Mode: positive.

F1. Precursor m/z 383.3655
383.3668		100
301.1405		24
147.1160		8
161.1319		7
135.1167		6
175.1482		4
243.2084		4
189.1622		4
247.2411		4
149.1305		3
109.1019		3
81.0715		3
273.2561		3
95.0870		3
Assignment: Fragments with one fitting formula: 135.1167 C10H15+, 109.1019 C8H13+. Retention time: 566 s.

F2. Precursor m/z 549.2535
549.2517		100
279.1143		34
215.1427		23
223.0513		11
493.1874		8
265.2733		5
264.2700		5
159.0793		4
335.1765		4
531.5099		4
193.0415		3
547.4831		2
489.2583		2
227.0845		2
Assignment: Tentatively CC(C)(C)c1ccc(OP2OCC3(COP(Oc4ccccc4C(C)(C)C)OC3)CO2)c(C(C)(C)C)c1 or a related isomer (C29H42O6P2, [M+H]+). Retention time: 442 s.
Possible structures for C29H42O6P2 [M+H]+ (probability): CC(C)(C)c1ccc(OP2OCC3(CO2)COP(Oc2ccc(C(C)(C)C)cc2C(C)(C)C)OC3)cc1, p=30%; CC(C)(C)c1ccc(OP2OCC3(COP(Oc4ccccc4C(C)(C)C)OC3)CO2)c(C(C)(C)C)c1, p=30%; none of these, p=40%

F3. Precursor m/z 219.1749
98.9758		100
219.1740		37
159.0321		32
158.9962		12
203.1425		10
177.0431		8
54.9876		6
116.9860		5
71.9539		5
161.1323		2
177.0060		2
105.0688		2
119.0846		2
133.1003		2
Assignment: Ion formula probably C15H23O+. The call may need more than this one scan. Some main peaks are unassigned, so the spectrum may be mixed. Retention time: 480 s.

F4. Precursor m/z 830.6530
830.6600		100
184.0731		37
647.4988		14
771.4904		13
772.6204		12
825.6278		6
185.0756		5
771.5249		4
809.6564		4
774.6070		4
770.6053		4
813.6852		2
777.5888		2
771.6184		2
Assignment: Ion formula probably C47H91NO8P+. Retention time: 476 s.

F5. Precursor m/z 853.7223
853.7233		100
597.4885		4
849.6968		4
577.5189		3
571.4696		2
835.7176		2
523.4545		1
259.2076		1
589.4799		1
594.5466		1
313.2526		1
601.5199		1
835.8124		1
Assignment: C55H97O6+; most likely C55H96O6 as [M+H]+. No structure assigned. Class: Glycerolipids. Retention time: 604 s.

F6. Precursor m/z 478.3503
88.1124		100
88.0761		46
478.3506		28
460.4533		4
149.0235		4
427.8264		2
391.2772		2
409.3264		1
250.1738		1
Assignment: Fragments with one fitting formula: 88.1124 C5H14N+, 88.0761 C4H10NO+. Retention time: 496 s.

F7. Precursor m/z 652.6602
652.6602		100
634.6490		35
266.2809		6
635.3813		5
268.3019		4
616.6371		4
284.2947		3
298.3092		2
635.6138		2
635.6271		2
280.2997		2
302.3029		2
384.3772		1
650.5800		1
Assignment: Neutral losses: H2O to 634.6490, 2 H2O to 616.6371. Likely the lipid Cer 42:0;O2 (C42H85NO3, [M+H]+). Retention time: 545 s.

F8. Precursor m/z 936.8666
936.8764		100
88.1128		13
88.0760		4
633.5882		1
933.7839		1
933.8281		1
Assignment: Fragments with one fitting formula: 88.1128 C5H14N+, 88.0760 C4H10NO+. Retention time: 655 s.

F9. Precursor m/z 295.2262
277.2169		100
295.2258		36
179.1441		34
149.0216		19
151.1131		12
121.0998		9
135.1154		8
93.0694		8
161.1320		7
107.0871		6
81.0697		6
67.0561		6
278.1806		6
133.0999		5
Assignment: Neutral losses: H2O to 277.2169. Peaks explained: 277.2169 C18H29O2+, 179.1441 C12H19O+, 161.1320 C12H17+, 93.0694 C7H9+, 81.0697 C6H9+. A weak lead: FA 18:3;O, C18H30O3, [M+H]+. Retention time: 568 s.

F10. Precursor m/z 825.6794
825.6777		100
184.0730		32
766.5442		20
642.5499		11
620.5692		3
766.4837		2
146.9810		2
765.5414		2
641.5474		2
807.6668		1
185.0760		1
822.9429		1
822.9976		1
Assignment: A weak lead: SM 43:3;O2, C48H93N2O6P, [M+H]+. Retention time: 464 s.

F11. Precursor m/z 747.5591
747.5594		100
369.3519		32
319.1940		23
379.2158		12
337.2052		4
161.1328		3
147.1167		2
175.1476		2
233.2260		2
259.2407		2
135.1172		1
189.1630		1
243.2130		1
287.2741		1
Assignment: Fragments with one fitting formula: 161.1328 C12H17+, 147.1167 C11H15+. Retention time: 642 s.

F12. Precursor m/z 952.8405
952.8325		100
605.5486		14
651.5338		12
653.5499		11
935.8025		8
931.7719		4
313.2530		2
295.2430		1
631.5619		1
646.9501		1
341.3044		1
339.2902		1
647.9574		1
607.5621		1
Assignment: C61H110NO6+; most likely C61H106O6 as [M+NH4]+. No structure assigned. A better scan would help confirm this. Retention time: 638 s.

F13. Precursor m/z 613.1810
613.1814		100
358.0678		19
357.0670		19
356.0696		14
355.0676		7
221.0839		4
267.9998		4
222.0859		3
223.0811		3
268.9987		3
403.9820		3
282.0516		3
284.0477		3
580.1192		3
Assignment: Ranked ion formulas (unconfirmed): C33H29N2O10+ (89% of fragment height). Retention time: 455 s.

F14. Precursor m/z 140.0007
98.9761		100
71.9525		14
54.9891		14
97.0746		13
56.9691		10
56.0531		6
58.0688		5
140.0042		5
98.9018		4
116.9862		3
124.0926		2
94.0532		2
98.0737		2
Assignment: Reads as inorganic or metal-containing ion. Retention time: 606 s.

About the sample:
Organism or sample type: Ovis aries
Sample: treatment: gestational BPA; dose: low; material: plasma
Dataset: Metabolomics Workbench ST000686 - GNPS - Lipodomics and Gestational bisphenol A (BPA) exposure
